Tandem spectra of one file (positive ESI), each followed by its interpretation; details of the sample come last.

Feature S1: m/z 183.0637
1. m/z 95.050 | h 13 | ion C6H7O+
2. m/z 97.064 | h 8 | ion C6H9O+
3. m/z 97.967 | h 9
4. m/z 123.041 | h 13
5. m/z 124.084 | h 10
6. m/z 155.071 | h 47 | ion C8H11O3+
7. m/z 159.968 | h 9
8. m/z 165.086 | h 12
9. m/z 183.063 | h 100 | ion precursor
Interpretation: Likely formula C9H10O4 ([M+H]+, ion C9H11O4+). A better scan would help confirm this. Confidence 0.86. tR 2.7 min.
Possible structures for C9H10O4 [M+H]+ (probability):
  methyl 5-formyl-4,5-dihydrooxepine-2-carboxylate, COC(=O)C1=CCC(C=O)C=CO1 (0.13)
  COC(=O)C(=O)C1CC2CC2C1=O (0.09)
  COC(=O)C12C=CC(C=CC1)OO2 (0.05)
  3,4-Dimethoxy-5-hydroxybenzaldehyde, COc1cc(C=O)cc(O)c1OC (0.04)
  Syringaldehyde, COc1cc(C=O)cc(OC)c1O (0.03)
  not listed (0.66)

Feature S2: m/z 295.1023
1. m/z 97.026 | h 17
2. m/z 99.043 | h 17 | ion C5H7O2+
3. m/z 115.038 | h 29 | ion C5H7O3+
4. m/z 133.048 | h 100 | ion C5H9O4+
5. m/z 145.050 | h 30 | ion C6H9O4+
6. m/z 160.120 | h 17
7. m/z 169.051 | h 19 | ion C8H9O4+
8. m/z 233.080 | h 14
9. m/z 234.082 | h 16
10. m/z 241.061 | h 14
11. m/z 259.085 | h 25
12. m/z 275.172 | h 14
13. m/z 276.125 | h 14
14. m/z 277.091 | h 45 | ion C11H17O8+
Interpretation: Likely formula C11H18O9 ([M+H]+, ion C11H19O9+). Confidence 0.73. tR 2.5 min.

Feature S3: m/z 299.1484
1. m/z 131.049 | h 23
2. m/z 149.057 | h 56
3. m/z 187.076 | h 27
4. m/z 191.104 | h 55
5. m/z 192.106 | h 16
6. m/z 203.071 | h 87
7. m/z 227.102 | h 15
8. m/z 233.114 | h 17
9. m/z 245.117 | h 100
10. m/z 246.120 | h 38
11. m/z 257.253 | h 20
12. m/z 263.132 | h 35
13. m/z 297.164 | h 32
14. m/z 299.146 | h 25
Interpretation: Tentative composition C15H23O6+. A better scan would help confirm this. Some main peaks are unassigned, so the spectrum may be mixed. tR 2.5 min.

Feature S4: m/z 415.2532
1. m/z 89.059 | h 18 | ion C4H9O2+ (*CCOCCO)
2. m/z 133.086 | h 29 | ion C6H13O3+ (*CCOCCOCCO)
3. m/z 175.096 | h 4 | ion C8H15O4+
4. m/z 177.111 | h 26 | ion C8H17O4+ (*CCOCCOCCOCCO)
5. m/z 195.122 | h 4 | ion C8H19O5+ (*OCCOCCOCCOCCO)
6. m/z 202.108 | h 4
7. m/z 216.119 | h 3
8. m/z 221.138 | h 10 | ion C10H21O5+ (*CCOCCOCCOCCOCCO)
9. m/z 265.170 | h 4
10. m/z 283.176 | h 5 | ion C12H27O7+ (*OCCOCCOCCOCCOCCOCCO)
11. m/z 309.185 | h 4
12. m/z 327.198 | h 12
13. m/z 413.214 | h 5
14. m/z 415.253 | h 100 | ion precursor
Interpretation: [M+H]+ of C18H38O10, probably Nonaethylene glycol, OCCOCCOCCOCCOCCOCCOCCOCCOCCO. Class: Organooxygen compounds. Confidence 0.83. tR 2.5 min.
Possible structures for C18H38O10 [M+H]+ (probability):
  Nonaethylene glycol, OCCOCCOCCOCCOCCOCCOCCOCCOCCO (0.83)
  OCCOCCOCCOCC(COCCO)COCCOCCOCCO (0.08)
  OCCOCCOCCOCCOCCOCC(O)CCC(CO)(CO)CO (0.04)
  not listed (0.05)

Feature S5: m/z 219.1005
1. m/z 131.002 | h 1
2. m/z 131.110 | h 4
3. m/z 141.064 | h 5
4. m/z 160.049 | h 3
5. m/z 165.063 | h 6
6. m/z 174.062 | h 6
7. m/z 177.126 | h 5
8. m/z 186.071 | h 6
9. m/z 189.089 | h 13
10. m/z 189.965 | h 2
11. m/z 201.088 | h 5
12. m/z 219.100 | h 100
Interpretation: Composition C13H15O3+; not identified further. A better scan would help confirm this. tR 2.7 min.

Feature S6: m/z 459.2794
1. m/z 115.040 | h 26 | ion C5H7O3+
2. m/z 133.049 | h 41 | ion C5H9O4+
3. m/z 133.085 | h 52 | ion C6H13O3+ (*CCOCCOCCO)
4. m/z 149.059 | h 43 | ion C9H9O2+
5. m/z 173.057 | h 35
6. m/z 173.097 | h 50 | ion C12H13O+
7. m/z 177.112 | h 52 | ion C8H17O4+ (*CCOCCOCCOCCO)
8. m/z 191.104 | h 48
9. m/z 203.069 | h 39 | ion C12H11O3+
10. m/z 209.116 | h 74 | ion C12H17O3+
11. m/z 215.106 | h 25 | ion C14H15O2+
12. m/z 245.117 | h 61 | ion C15H17O3+
13. m/z 263.123 | h 69
14. m/z 459.282 | h 100 | ion precursor
Interpretation: [M+H]+ of C20H42O11, probably decaethylene glycol, OCCOCCOCCOCCOCCOCCOCCOCCOCCOCCO. Class: Organooxygen compounds. A better scan would help confirm this. Confidence 0.77. tR 2.5 min.
Possible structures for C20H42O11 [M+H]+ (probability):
  decaethylene glycol, OCCOCCOCCOCCOCCOCCOCCOCCOCCOCCO (0.77)
  not listed (0.23)

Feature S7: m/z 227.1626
1. m/z 81.071 | h 11
2. m/z 91.055 | h 15 | ion C7H7+
3. m/z 95.086 | h 23 | ion C7H11+
4. m/z 107.047 | h 11
5. m/z 125.060 | h 14 | ion C7H9O2+
6. m/z 127.074 | h 23 | ion C7H11O2+
7. m/z 135.081 | h 11
8. m/z 169.089 | h 10
9. m/z 173.135 | h 12
10. m/z 183.103 | h 13
11. m/z 191.139 | h 11
12. m/z 209.076 | h 17
13. m/z 209.117 | h 12
14. m/z 209.154 | h 100 | ion C13H21O2+
Interpretation: Tentative composition C13H23O3+. Confidence 0.72. tR 2.7 min.

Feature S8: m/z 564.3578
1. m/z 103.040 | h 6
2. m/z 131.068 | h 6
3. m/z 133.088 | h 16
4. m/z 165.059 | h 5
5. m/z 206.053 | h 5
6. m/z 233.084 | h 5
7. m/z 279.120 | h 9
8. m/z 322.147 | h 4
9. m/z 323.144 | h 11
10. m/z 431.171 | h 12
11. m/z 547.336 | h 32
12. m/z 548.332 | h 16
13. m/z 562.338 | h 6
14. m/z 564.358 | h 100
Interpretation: Composition C24H54NO13+; not identified further. A better scan would help confirm this. tR 2.7 min.

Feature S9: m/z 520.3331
1. m/z 89.057 | h 6
2. m/z 133.086 | h 13 | ion C6H13O3+ (*CCOCCOCCO)
3. m/z 177.113 | h 18 | ion C8H17O4+ (*CCOCCOCCOCCO)
4. m/z 217.119 | h 7
5. m/z 219.101 | h 21 | ion C13H15O3+
6. m/z 257.136 | h 7 | ion C13H21O5+
7. m/z 279.119 | h 14
8. m/z 337.104 | h 8
9. m/z 416.255 | h 6
10. m/z 431.177 | h 6
11. m/z 459.276 | h 27 | ion C20H43O11+ (*OCCOCCOCCOCCOCCOCCOCCOCCOCCOCCO)
12. m/z 503.303 | h 69 | ion C22H47O12+
13. m/z 504.310 | h 8
14. m/z 520.332 | h 100 | ion precursor
Interpretation: [M+NH4]+ of C22H46O12, probably undecaethylene glycol, OCCOCCOCCOCCOCCOCCOCCOCCOCCOCCOCCO. A better scan would help confirm this. Confidence 0.87. tR 2.7 min.
Possible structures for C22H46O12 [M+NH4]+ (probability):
  undecaethylene glycol, OCCOCCOCCOCCOCCOCCOCCOCCOCCOCCOCCO (0.87)
  not listed (0.13)

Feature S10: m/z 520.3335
1. m/z 89.060 | h 14 | ion C4H9O2+
2. m/z 131.070 | h 6 | ion C6H11O3+
3. m/z 133.086 | h 38 | ion C6H13O3+
4. m/z 177.109 | h 9
5. m/z 219.101 | h 17 | ion C13H15O3+
6. m/z 221.140 | h 7
7. m/z 267.158 | h 11 | ion C15H23O4+
8. m/z 271.113 | h 12
9. m/z 349.144 | h 6
10. m/z 368.206 | h 7
11. m/z 503.307 | h 75 | ion C22H47O12+
12. m/z 504.304 | h 31 | ion C21H46NO12+
13. m/z 505.311 | h 7
14. m/z 520.332 | h 100 | ion precursor
Interpretation: Tentative composition C22H50NO12+. Confidence 0.75. tR 2.6 min.

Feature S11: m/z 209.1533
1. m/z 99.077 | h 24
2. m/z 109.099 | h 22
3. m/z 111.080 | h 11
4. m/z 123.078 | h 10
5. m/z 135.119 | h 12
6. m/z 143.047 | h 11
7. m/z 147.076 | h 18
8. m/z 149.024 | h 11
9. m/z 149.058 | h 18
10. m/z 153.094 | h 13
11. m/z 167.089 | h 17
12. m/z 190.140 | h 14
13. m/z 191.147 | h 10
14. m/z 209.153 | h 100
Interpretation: Composition C13H21O2+; not identified further. A better scan would help confirm this. Some main peaks are unassigned, so the spectrum may be mixed. tR 2.6 min.

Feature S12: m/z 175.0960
1. m/z 111.081 | h 15 | ion C7H11O+
2. m/z 139.069 | h 5
3. m/z 139.130 | h 2
4. m/z 147.042 | h 6
5. m/z 157.086 | h 33 | ion C8H13O3+
6. m/z 157.807 | h 1
7. m/z 158.091 | h 5
8. m/z 175.095 | h 100 | ion precursor
Interpretation: [M+H]+ of C8H14O4, probably Suberic acid, O=C(O)CCCCCCC(=O)O. Class: Fatty Acyls. Confidence 0.74. tR 2.6 min.
Possible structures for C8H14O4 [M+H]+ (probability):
  Suberic acid, O=C(O)CCCCCCC(=O)O (0.74)
  not listed (0.26)

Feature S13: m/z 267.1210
1. m/z 187.071 | h 9
2. m/z 206.091 | h 4
3. m/z 231.099 | h 5
4. m/z 249.110 | h 100 | ion C14H17O4+
5. m/z 250.116 | h 9
Interpretation: Likely formula C14H18O5 ([M+H]+, ion C14H19O5+). A better scan would help confirm this. Confidence 0.78. tR 2.5 min.

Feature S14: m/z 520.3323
1. m/z 89.057 | h 13
2. m/z 123.044 | h 11 | ion C7H7O2+
3. m/z 133.085 | h 25 | ion C6H13O3+
4. m/z 177.111 | h 7 | ion C8H17O4+
5. m/z 178.111 | h 6
6. m/z 181.052 | h 7
7. m/z 219.104 | h 19
8. m/z 271.113 | h 8
9. m/z 342.139 | h 6
10. m/z 459.281 | h 8 | ion C20H43O11+
11. m/z 476.248 | h 7
12. m/z 503.305 | h 82 | ion C22H47O12+
13. m/z 518.303 | h 6
14. m/z 520.332 | h 100 | ion precursor
Interpretation: Tentative composition C22H50NO12+. Confidence 0.75. tR 2.6 min.

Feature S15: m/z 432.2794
1. m/z 89.060 | h 4 | ion C4H9O2+ (*CCOCCO)
2. m/z 133.084 | h 12
3. m/z 177.111 | h 13 | ion C8H17O4+ (*CCOCCOCCOCCO)
4. m/z 221.140 | h 5 | ion C10H21O5+ (*CCOCCOCCOCCOCCO)
5. m/z 371.225 | h 4 | ion C16H35O9+ (*OCCOCCOCCOCCOCCOCCOCCOCCO)
6. m/z 415.254 | h 100 | ion C18H39O10+
7. m/z 416.253 | h 18
8. m/z 432.278 | h 70 | ion precursor
Interpretation: [M+NH4]+ of C18H38O10, probably Nonaethylene glycol, OCCOCCOCCOCCOCCOCCOCCOCCOCCO. Class: Organooxygen compounds. Confidence 0.85. tR 2.6 min.
Possible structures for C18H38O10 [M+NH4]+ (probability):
  Nonaethylene glycol, OCCOCCOCCOCCOCCOCCOCCOCCOCCO (0.85)
  not listed (0.15)

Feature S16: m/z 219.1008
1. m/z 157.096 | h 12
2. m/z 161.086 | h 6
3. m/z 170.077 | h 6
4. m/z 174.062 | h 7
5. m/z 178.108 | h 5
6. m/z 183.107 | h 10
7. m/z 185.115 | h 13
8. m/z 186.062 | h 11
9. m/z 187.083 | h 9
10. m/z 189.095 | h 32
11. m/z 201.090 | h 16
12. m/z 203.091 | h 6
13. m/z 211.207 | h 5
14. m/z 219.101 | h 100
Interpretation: Composition C13H15O3+; not identified further. A better scan would help confirm this. tR 2.6 min.

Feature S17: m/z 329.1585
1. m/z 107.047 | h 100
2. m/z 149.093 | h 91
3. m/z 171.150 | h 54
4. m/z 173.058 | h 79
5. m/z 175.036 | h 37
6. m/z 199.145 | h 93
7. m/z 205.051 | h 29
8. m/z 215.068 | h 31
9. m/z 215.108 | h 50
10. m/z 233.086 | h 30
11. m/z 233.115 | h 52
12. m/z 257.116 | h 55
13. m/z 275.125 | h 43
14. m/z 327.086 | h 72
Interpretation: Tentative composition C16H25O7+. A better scan would help confirm this. Some main peaks are unassigned, so the spectrum may be mixed. tR 2.5 min.

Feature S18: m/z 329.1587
1. m/z 107.048 | h 100 | ion C7H7O+
2. m/z 149.096 | h 52 | ion C10H13O+
3. m/z 173.056 | h 25
4. m/z 175.038 | h 16 | ion C10H7O3+
5. m/z 185.096 | h 10 | ion C13H13O+
6. m/z 189.086 | h 9
7. m/z 199.146 | h 21
8. m/z 215.108 | h 24 | ion C14H15O2+
9. m/z 231.169 | h 9
10. m/z 233.079 | h 13 | ion C13H13O4+
11. m/z 233.114 | h 13
12. m/z 257.115 | h 9 | ion C16H17O3+
13. m/z 275.124 | h 26
14. m/z 327.083 | h 13
Interpretation: Likely formula C16H24O7 ([M+H]+, ion C16H25O7+). A better scan would help confirm this. Confidence 0.93. tR 2.5 min.
Possible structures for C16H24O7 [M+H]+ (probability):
  Rhododendrin, CC(CCc1ccc(O)cc1)OC1OC(CO)C(O)C(O)C1O (0.34)
  CC(O)CCc1ccc(OC2OC(CO)C(O)C(O)C2O)cc1 (0.05)
  not listed (0.61)

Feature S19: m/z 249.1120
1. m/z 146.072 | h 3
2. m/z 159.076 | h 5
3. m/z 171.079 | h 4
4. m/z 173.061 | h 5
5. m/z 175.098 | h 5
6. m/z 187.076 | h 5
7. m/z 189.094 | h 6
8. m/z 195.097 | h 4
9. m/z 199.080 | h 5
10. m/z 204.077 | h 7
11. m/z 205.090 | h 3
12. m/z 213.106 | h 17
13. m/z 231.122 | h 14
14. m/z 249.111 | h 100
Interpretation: Tentative composition C14H17O4+. tR 2.6 min.

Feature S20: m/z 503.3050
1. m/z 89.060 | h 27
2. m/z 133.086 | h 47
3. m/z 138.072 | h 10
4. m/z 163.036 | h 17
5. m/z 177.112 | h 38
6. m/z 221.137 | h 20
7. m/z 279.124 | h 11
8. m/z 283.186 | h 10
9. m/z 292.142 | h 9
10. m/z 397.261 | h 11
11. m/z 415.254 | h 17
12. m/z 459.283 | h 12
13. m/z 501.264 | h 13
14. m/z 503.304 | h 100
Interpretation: [M+H]+ of C22H46O12, probably undecaethylene glycol, OCCOCCOCCOCCOCCOCCOCCOCCOCCOCCOCCO. tR 2.6 min.

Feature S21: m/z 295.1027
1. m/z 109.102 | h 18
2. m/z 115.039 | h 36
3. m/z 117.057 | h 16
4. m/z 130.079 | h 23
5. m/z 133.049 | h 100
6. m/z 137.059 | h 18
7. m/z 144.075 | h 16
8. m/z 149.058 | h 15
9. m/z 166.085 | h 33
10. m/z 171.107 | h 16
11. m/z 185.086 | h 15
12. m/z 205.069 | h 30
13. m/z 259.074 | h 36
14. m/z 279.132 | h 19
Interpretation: Tentative composition C11H19O9+. A better scan would help confirm this. tR 2.5 min.

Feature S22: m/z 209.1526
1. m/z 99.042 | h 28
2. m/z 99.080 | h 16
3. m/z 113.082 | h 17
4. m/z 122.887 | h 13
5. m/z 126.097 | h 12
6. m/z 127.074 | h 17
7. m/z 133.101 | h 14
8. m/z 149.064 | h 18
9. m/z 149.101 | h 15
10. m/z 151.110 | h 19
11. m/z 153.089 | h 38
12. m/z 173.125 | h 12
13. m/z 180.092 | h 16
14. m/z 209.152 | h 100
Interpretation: Likely formula C13H20O2 ([M+H]+, ion C13H21O2+). tR 2.7 min.

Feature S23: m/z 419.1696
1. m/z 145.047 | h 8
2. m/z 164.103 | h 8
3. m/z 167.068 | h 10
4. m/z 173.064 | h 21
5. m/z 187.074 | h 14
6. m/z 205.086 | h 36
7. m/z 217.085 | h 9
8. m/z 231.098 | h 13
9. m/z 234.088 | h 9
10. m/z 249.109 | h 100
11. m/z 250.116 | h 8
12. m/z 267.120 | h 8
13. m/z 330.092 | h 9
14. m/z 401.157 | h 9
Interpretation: Likely formula C22H26O8 ([M+H]+, ion C22H27O8+). Some main peaks are unassigned, so the spectrum may be mixed. tR 2.7 min.

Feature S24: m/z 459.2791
1. m/z 87.042 | h 4
2. m/z 131.078 | h 4
3. m/z 133.086 | h 44 | ion C6H13O3+ (*CCOCCOCCO)
4. m/z 139.039 | h 5 | ion C7H7O3+
5. m/z 177.111 | h 47 | ion C8H17O4+ (*CCOCCOCCOCCO)
6. m/z 178.117 | h 5
7. m/z 179.124 | h 4
8. m/z 185.130 | h 4
9. m/z 221.137 | h 16 | ion C10H21O5+ (*CCOCCOCCOCCOCCO)
10. m/z 237.147 | h 4 | ion C14H21O3+
11. m/z 283.176 | h 6 | ion C12H27O7+ (*OCCOCCOCCOCCOCCOCCO)
12. m/z 371.228 | h 8 | ion C16H35O9+ (*OCCOCCOCCOCCOCCOCCOCCOCCO)
13. m/z 443.219 | h 6
14. m/z 459.279 | h 100 | ion precursor
Interpretation: [M+H]+ of C20H42O11, probably decaethylene glycol, OCCOCCOCCOCCOCCOCCOCCOCCOCCOCCO. Confidence 0.83. tR 2.6 min.
Possible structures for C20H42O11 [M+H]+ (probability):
  decaethylene glycol, OCCOCCOCCOCCOCCOCCOCCOCCOCCOCCO (0.83)
  not listed (0.17)

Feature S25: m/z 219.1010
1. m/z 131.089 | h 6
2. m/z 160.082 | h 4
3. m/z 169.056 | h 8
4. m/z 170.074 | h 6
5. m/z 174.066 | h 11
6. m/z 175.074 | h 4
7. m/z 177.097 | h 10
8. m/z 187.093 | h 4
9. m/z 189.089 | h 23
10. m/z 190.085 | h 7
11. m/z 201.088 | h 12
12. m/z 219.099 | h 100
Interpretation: Tentative composition C13H15O3+. Possibly formed in the source. tR 2.6 min.

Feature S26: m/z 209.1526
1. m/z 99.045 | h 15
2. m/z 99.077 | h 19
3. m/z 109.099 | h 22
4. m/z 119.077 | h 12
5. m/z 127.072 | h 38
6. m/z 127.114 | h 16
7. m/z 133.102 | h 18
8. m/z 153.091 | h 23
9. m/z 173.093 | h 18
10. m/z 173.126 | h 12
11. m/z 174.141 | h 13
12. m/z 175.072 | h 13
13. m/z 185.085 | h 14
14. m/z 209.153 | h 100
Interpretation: Tentative composition C13H21O2+. tR 2.6 min.

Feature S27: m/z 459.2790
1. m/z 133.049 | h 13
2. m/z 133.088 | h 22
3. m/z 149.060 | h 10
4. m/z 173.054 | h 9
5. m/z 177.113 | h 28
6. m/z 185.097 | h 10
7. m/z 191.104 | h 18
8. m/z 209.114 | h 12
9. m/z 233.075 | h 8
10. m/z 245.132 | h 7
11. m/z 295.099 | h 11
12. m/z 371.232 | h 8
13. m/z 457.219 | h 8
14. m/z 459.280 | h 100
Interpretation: Composition C20H43O11+; not identified further. A better scan would help confirm this. tR 2.6 min.

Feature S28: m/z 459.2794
1. m/z 89.060 | h 16 | ion C4H9O2+ (*CCOCCO)
2. m/z 133.050 | h 33 | ion C5H9O4+
3. m/z 133.085 | h 55 | ion C6H13O3+ (*CCOCCOCCO)
4. m/z 149.060 | h 21 | ion C9H9O2+
5. m/z 173.096 | h 46 | ion C12H13O+
6. m/z 177.111 | h 42 | ion C8H17O4+ (*CCOCCOCCOCCO)
7. m/z 191.104 | h 37
8. m/z 203.107 | h 17 | ion C13H15O2+
9. m/z 209.114 | h 33
10. m/z 233.118 | h 23 | ion C14H17O3+
11. m/z 245.112 | h 23
12. m/z 263.122 | h 22
13. m/z 275.125 | h 21
14. m/z 459.278 | h 100 | ion precursor
Interpretation: [M+H]+ of C20H42O11, probably decaethylene glycol, OCCOCCOCCOCCOCCOCCOCCOCCOCCOCCO. Confidence 0.83. tR 2.5 min.
Possible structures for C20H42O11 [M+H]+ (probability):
  decaethylene glycol, OCCOCCOCCOCCOCCOCCOCCOCCOCCOCCO (0.83)
  not listed (0.17)

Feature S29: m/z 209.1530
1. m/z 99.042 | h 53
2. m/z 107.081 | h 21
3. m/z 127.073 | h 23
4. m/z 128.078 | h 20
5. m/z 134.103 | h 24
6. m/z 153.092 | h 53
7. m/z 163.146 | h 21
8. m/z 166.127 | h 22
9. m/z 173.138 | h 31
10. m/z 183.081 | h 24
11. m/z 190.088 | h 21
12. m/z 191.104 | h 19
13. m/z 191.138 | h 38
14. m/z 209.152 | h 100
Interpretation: Likely formula C13H20O2 ([M+H]+, ion C13H21O2+). Some main peaks are unassigned, so the spectrum may be mixed. tR 2.7 min.

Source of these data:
Source: Homo sapiens
Mass spectrometer: maXis
Preparation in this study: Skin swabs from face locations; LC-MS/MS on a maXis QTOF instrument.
Material: facial skin swab
Treatment: Colgate facial cleanser
Time: day 1, 4 hours after first use
Dataset: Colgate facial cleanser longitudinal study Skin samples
